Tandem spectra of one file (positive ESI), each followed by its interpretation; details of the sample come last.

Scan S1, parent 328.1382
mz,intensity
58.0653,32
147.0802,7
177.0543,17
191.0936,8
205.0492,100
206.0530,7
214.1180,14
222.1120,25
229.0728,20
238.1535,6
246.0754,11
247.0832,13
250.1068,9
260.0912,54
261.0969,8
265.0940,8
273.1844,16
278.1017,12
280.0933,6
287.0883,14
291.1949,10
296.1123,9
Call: Tentative composition C15H22NO7+. RT = 4.2 min.
Peak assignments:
  296.1123 = C14H18NO6+ loss of CH4O
  278.1017 = C14H16NO5+ loss of CH6O2
  260.0912 = C14H14NO4+ loss of CH8O3
  250.1068 = C13H16NO4+ loss of C2H6O3
  247.0832 = C13H13NO4+•
  246.0754 = C13H12NO4+ loss of C2H10O3
  229.0728 = C13H11NO3+•
  222.1120 = C12H16NO3+ loss of C3H6O4
  177.0543 = C10H9O3+ loss of C5H13NO4
  147.0802 = C10H11O+ loss of C5H11NO6

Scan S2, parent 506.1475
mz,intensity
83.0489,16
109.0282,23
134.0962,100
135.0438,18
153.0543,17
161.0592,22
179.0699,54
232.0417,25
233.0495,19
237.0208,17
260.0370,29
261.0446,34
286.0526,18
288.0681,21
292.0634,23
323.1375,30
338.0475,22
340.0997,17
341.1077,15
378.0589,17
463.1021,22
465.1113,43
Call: Tentative formulas, best first: C20H28NO14+ (score 0.58, explains 86%). Assuming C20H28NO14+: peaks explained: 341.1077 C12H21O11+, 261.0446 C6H13O11+, 233.0495 C5H13O10+, 179.0699 C10H11O3+, 161.0592 C10H9O2+, 153.0543 C8H9O3+, 135.0438 C8H7O2+, 134.0962 C9H12N+, 109.0282 C6H5O2+, 83.0489 C5H7O+. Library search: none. RT = 4.2 min

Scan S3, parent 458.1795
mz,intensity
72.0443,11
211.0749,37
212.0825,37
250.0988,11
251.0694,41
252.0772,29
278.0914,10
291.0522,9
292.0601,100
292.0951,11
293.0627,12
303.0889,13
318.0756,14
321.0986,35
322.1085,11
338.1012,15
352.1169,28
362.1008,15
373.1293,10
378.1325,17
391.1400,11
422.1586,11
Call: Losses from the precursor: 2 H2O to 422.1586. By mass alone: 72.0443 C3H6NO+. No confident formula. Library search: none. RT = 4.3 min

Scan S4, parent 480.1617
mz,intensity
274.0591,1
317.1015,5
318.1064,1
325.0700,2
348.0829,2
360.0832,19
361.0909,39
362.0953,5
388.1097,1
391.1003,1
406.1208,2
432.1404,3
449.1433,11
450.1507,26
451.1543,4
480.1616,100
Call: Losses from the precursor: CH2O to 450.1507. Tentative formulas, best first: C24H25F3NO6+ (score 0.48, explains 93%); C24H27NNaO8+ (score 0.18, explains 87%). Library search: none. RT = 4.3 min

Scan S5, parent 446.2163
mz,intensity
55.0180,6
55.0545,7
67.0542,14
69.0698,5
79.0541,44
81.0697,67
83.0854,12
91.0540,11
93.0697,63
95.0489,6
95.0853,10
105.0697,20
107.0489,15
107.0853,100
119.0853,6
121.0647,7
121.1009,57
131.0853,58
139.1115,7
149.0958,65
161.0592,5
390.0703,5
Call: Tentative formulas, best first: C24H32NO7+ (score 0.88, explains 100%). If right, neutral C24H28O7, [M+NH4]+. Assuming C24H32NO7+: main product ions: 161.0592 C10H9O2+, 149.0958 C10H13O+, 139.1115 C9H15O+, 131.0853 C10H11+, 121.0647 C8H9O+, 119.0853 C9H11+, 107.0853 C8H11+, 107.0489 C7H7O+, 105.0697 C8H9+, 95.0853 C7H11+, 95.0489 C6H7O+, 93.0697 C7H9+, 91.0540 C7H7+, 83.0854 C6H11+, 81.0697 C6H9+, 79.0541 C6H7+, 69.0698 C5H9+, 67.0542 C5H7+, 55.0545 C4H7+, 55.0180 C3H3O+. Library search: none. RT = 4.4 min

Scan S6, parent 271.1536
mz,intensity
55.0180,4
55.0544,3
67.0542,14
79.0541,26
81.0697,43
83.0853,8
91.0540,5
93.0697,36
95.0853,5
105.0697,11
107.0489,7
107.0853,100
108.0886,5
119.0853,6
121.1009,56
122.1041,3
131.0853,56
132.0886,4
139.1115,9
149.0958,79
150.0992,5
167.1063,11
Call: Likely formula C14H22O5 ([M+H]+, ion C14H23O5+). RT = 4.4 min.
Peak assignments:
  167.1063 = C10H15O2+ loss of C4H8O3
  149.0958 = C10H13O+ loss of C4H10O4
  139.1115 = C9H15O+ loss of C5H8O4
  131.0853 = C10H11+ loss of C4H12O5
  119.0853 = C9H11+ loss of C5H12O5
  107.0853 = C8H11+ loss of C6H12O5
  107.0489 = C7H7O+ loss of C7H16O4
  105.0697 = C8H9+ loss of C6H14O5
  95.0853 = C7H11+ loss of C7H12O5
  93.0697 = C7H9+ loss of C7H14O5
  91.0540 = C7H7+ loss of C7H16O5
  83.0853 = C6H11+ loss of C8H12O5
  81.0697 = C6H9+ loss of C8H14O5
  79.0541 = C6H7+ loss of C8H16O5
  67.0542 = C5H7+
  55.0180 = C3H3O+

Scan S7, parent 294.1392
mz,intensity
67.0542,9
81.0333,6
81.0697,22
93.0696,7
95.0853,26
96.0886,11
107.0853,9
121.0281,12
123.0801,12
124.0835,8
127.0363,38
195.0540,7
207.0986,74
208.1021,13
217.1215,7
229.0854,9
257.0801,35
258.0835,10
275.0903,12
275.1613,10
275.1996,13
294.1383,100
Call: By mass alone: 93.0696 C7H9+, 81.0697 C6H9+, 81.0333 C5H5O+, 67.0542 C5H7+. No confident formula. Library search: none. RT = 4.4 min

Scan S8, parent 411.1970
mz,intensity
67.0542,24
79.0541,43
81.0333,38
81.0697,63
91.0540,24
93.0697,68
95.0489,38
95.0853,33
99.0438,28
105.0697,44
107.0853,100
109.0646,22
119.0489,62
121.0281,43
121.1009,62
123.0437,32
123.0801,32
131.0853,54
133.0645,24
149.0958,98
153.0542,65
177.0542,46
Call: By mass alone: 153.0542 C8H9O3+, 149.0958 C10H13O+, 131.0853 C10H11+, 123.0801 C8H11O+, 123.0437 C7H7O2+, 109.0646 C7H9O+, 107.0853 C8H11+, 105.0697 C8H9+, 99.0438 C5H7O2+, 95.0853 C7H11+, 95.0489 C6H7O+, 93.0697 C7H9+, 91.0540 C7H7+, 81.0697 C6H9+, 81.0333 C5H5O+, 79.0541 C6H7+, 67.0542 C5H7+. Possible markers: 91.0540 (benzyl or tropylium). Tentative formulas, best first: C16H31N2O10+ (score 0.26, explains 100%). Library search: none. RT = 4.5 min

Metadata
Organism: Alternaria
MS platform: Q Exactive
Preparation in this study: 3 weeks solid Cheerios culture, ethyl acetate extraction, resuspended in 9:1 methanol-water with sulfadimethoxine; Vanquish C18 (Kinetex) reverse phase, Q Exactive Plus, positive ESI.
Material: fungal culture extract
Extract: ethyl acetate
Method: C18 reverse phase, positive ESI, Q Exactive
Time: 3 weeks
Study: Chemical and Genetic Fungal Diversity
